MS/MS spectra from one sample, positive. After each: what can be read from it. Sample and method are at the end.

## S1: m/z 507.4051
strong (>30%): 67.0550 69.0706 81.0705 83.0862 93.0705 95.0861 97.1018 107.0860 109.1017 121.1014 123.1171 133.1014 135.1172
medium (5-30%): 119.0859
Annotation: Tentative composition C31H55O5+.
Peak formulas, by exact mass: 133.1014 = C10H13+; 119.0859 = C9H11+; 109.1017 = C8H13+; 107.0860 = C8H11+; 97.1018 = C7H13+; 95.0861 = C7H11+; 93.0705 = C7H9+; 83.0862 = C6H11+; 81.0705 = C6H9+; 69.0706 = C5H9+; 67.0550 = C5H7+

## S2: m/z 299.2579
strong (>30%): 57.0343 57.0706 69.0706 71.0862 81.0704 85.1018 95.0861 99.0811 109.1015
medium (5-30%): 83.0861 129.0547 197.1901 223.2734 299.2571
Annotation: Tentatively the lipid MG 15:0 (C18H36O4, [M+H-H2O]+). (p = 0.50).
Peak formulas, by exact mass: 299.2571 = precursor; 197.1901 = C13H25O+; 129.0547 = C6H9O3+; 109.1015 = C8H13+; 99.0811 = C6H11O+; 95.0861 = C7H11+; 85.1018 = C6H13+; 83.0861 = C6H11+; 81.0704 = C6H9+; 71.0862 = C5H11+; 69.0706 = C5H9+; 57.0706 = C4H9+; 57.0343 = C3H5O+

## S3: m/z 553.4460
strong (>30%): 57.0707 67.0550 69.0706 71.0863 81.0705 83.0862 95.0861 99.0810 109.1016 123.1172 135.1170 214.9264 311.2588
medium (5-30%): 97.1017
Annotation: Tentative composition C33H61O6+. This ion alone may not settle the call. (p = 0.80).
Peak formulas, by exact mass: 311.2588 = C19H35O3+; 109.1016 = C8H13+; 99.0810 = C6H11O+; 97.1017 = C7H13+; 95.0861 = C7H11+; 83.0862 = C6H11+; 81.0705 = C6H9+; 71.0863 = C5H11+; 69.0706 = C5H9+; 67.0550 = C5H7+; 57.0707 = C4H9+

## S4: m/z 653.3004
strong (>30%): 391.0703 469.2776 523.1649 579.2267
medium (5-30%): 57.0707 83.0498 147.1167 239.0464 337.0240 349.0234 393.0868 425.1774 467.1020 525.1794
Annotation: Fragments with one fitting formula: 83.0498 C5H7O+, 57.0707 C4H9+.

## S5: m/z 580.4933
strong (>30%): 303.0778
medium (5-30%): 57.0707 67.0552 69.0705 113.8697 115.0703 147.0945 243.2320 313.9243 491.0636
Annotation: Tentative composition C35H66NO5+.

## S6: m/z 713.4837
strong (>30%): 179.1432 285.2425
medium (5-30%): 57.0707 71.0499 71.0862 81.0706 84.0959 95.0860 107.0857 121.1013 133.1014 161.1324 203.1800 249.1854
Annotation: Fragments with one fitting formula: 107.0857 C8H11+, 95.0860 C7H11+, 81.0706 C6H9+, 71.0862 C5H11+, 71.0499 C4H7O+.

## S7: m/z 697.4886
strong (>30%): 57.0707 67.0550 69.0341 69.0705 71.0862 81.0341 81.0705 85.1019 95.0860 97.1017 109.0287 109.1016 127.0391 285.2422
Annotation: Formula candidates: C39H69O10+ (83% of fragment height). The first would be C39H68O10 as [M+H]+. If C39H69O10+: fragments: 127.0391 C6H7O3+, 109.1016 C8H13+, 109.0287 C6H5O2+, 97.1017 C7H13+, 95.0860 C7H11+, 85.1019 C6H13+, 81.0705 C6H9+, 81.0341 C5H5O+, 71.0862 C5H11+, 69.0705 C5H9+, 69.0341 C4H5O+, 67.0550 C5H7+, 57.0707 C4H9+.

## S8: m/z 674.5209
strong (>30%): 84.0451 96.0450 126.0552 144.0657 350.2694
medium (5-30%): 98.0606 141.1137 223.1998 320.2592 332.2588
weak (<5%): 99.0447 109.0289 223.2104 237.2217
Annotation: Fragments with one fitting formula: 126.0552 C6H8NO2+, 98.0606 C5H8NO+, 96.0450 C5H6NO+, 84.0451 C4H6NO+. Often a marker: 84.0451 (glutamate or glutamine fragment); isomers are possible.

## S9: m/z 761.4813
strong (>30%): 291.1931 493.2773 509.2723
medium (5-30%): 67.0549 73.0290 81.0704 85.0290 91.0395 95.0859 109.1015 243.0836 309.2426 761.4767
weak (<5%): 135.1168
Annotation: Fragments with one fitting formula: 109.1015 C8H13+, 95.0859 C7H11+, 91.0395 C3H7O3+, 85.0290 C4H5O2+, 81.0704 C6H9+, 73.0290 C3H5O2+, 67.0549 C5H7+.

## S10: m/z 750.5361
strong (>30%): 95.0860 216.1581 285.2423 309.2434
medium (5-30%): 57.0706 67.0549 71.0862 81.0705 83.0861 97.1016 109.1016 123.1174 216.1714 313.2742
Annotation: Fragments with one fitting formula: 109.1016 C8H13+, 97.1016 C7H13+, 95.0860 C7H11+, 83.0861 C6H11+, 81.0705 C6H9+, 71.0862 C5H11+, 67.0549 C5H7+, 57.0706 C4H9+.

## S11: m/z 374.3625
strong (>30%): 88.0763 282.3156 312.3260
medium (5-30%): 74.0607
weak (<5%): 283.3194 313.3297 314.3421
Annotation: Fragments with one fitting formula: 88.0763 C4H10NO+, 74.0607 C3H8NO+.

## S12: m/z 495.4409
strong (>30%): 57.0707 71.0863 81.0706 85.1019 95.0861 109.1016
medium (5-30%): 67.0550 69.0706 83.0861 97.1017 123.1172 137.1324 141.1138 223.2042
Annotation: Tentative composition C31H59O4+.
Peak formulas, by exact mass: 137.1324 = C10H17+; 109.1016 = C8H13+; 97.1017 = C7H13+; 95.0861 = C7H11+; 85.1019 = C6H13+; 83.0861 = C6H11+; 81.0706 = C6H9+; 71.0863 = C5H11+; 69.0706 = C5H9+; 67.0550 = C5H7+; 57.0707 = C4H9+

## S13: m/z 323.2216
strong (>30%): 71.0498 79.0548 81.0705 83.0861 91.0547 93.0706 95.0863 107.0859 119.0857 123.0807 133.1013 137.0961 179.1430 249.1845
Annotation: The ion is C19H31O4+. (p = 0.98).
Peak formulas, by exact mass: 137.0961 = C9H13O+; 133.1013 = C10H13+; 123.0807 = C8H11O+; 119.0857 = C9H11+; 107.0859 = C8H11+; 95.0863 = C7H11+; 93.0706 = C7H9+; 91.0547 = C7H7+; 83.0861 = C6H11+; 81.0705 = C6H9+; 79.0548 = C6H7+; 71.0498 = C4H7O+

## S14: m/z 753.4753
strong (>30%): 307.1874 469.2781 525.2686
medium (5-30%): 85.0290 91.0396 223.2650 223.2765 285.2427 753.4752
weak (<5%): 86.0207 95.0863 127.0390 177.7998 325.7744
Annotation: Fragments with one fitting formula: 91.0396 C3H7O3+, 85.0290 C4H5O2+.

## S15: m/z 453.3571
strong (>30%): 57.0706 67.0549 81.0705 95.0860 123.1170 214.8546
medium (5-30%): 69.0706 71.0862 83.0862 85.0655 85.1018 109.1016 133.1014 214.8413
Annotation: Tentative composition C27H49O5+. (p = 0.89).
Peak formulas, by exact mass: 133.1014 = C10H13+; 109.1016 = C8H13+; 95.0860 = C7H11+; 85.1018 = C6H13+; 85.0655 = C5H9O+; 83.0862 = C6H11+; 81.0705 = C6H9+; 71.0862 = C5H11+; 69.0706 = C5H9+; 67.0549 = C5H7+; 57.0706 = C4H9+

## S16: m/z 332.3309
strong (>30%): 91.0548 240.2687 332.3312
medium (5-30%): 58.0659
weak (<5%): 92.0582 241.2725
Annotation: [M]+ of C23H42N; a weak lead is Benzyl-dimethyl-tetradecylammonium, CCCCCCCCCCCCCC[N+](C)(C)Cc1ccccc1 or something close to it. The call may need more than this one scan. (p = 0.61).
Peak formulas, by exact mass: 332.3312 = precursor; 91.0548 = C7H7+; 58.0659 = C3H8N+
Possible structures for C23H42N [M]+ (probability): Benzyl-dimethyl-tetradecylammonium, CCCCCCCCCCCCCC[N+](C)(C)Cc1ccccc1: 0.61; not listed: 0.39

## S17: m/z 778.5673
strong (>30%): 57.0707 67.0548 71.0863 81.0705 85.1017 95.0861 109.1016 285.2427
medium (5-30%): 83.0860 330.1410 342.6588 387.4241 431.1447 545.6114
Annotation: Fragments with one fitting formula: 109.1016 C8H13+, 95.0861 C7H11+, 85.1017 C6H13+, 83.0860 C6H11+, 81.0705 C6H9+, 71.0863 C5H11+, 67.0548 C5H7+.

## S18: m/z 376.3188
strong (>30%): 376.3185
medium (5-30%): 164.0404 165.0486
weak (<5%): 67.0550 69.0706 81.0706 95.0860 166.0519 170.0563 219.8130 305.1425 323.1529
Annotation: The ion is C22H43NNaO2+. This ion alone may not settle the call.

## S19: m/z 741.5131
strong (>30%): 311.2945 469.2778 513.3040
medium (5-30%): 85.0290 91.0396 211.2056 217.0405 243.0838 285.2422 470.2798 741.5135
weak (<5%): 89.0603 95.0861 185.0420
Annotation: Fragments with one fitting formula: 91.0396 C3H7O3+, 85.0290 C4H5O2+.

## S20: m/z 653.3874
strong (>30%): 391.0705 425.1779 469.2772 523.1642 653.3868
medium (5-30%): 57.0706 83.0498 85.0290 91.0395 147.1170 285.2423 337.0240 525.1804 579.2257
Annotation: Fragments with one fitting formula: 91.0395 C3H7O3+, 85.0290 C4H5O2+, 83.0498 C5H7O+, 57.0706 C4H9+.

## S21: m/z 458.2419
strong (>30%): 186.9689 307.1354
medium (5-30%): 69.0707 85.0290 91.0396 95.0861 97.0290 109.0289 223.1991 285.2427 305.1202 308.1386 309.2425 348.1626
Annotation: Fragments with one fitting formula: 109.0289 C6H5O2+, 97.0290 C5H5O2+, 95.0861 C7H11+, 91.0396 C3H7O3+, 85.0290 C4H5O2+, 69.0707 C5H9+.

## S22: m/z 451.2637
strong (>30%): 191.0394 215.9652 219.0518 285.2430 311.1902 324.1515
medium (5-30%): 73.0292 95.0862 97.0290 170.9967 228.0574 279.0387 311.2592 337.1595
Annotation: Fragments with one fitting formula: 97.0290 C5H5O2+, 95.0862 C7H11+, 73.0292 C3H5O2+.

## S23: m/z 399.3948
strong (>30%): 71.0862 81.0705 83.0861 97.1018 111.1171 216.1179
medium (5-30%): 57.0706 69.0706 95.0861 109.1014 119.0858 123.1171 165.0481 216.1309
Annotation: Fragments with one fitting formula: 119.0858 C9H11+, 111.1171 C8H15+, 109.1014 C8H13+, 97.1018 C7H13+, 95.0861 C7H11+, 83.0861 C6H11+, 81.0705 C6H9+, 71.0862 C5H11+, 69.0706 C5H9+, 57.0706 C4H9+.

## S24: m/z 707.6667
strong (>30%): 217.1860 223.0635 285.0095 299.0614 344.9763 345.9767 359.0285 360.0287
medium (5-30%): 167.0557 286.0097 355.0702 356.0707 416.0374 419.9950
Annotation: Tentative composition C44H87N2O4+. This ion alone may not settle the call. Much of the strong signal is not assigned to this ion.

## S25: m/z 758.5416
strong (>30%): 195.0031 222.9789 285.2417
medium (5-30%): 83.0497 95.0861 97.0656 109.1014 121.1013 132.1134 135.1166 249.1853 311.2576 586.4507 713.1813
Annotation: Fragments with one fitting formula: 132.1134 C5H14N3O+, 109.1014 C8H13+, 97.0656 C6H9O+, 95.0861 C7H11+, 83.0497 C5H7O+.

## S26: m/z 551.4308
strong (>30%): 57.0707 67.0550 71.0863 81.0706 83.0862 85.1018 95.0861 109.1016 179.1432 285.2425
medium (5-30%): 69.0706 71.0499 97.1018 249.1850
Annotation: Ion C33H59O6+, likely [M+H]+ of C33H58O6; structure open. (p = 0.75).
Peak formulas, by exact mass: 179.1432 = C12H19O+; 109.1016 = C8H13+; 97.1018 = C7H13+; 95.0861 = C7H11+; 85.1018 = C6H13+; 83.0862 = C6H11+; 81.0706 = C6H9+; 71.0863 = C5H11+; 71.0499 = C4H7O+; 69.0706 = C5H9+; 67.0550 = C5H7+; 57.0707 = C4H9+

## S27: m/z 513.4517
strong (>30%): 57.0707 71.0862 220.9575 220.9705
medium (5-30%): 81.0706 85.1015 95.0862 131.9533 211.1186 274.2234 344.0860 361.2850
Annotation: The ion is C31H61O5+. This ion alone may not settle the call. Much of the strong signal is not assigned to this ion.

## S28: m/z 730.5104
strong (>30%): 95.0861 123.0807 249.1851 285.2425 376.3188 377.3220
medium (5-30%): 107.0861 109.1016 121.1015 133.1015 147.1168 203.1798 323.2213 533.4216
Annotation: Tentative composition C39H72NO11+.

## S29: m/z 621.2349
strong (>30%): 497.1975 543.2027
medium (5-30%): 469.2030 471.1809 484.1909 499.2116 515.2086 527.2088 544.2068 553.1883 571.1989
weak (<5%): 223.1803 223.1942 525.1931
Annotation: Ion C35H33N4O7+, likely [M+H]+ of C35H32N4O7; structure open. Class: Tetrapyrroles and derivatives. (p = 0.72).
Peak formulas, by exact mass: 543.2027 = C30H29N3O7+•; 527.2088 = C32H31O7+ loss of C3H2N4; 525.1931 = C32H29O7+ loss of C3H4N4; 515.2086 = C31H31O7+; 499.2116 = C29H29N3O5+•; 471.1809 = C27H25N3O5+•; 469.2030 = C30H29O5+
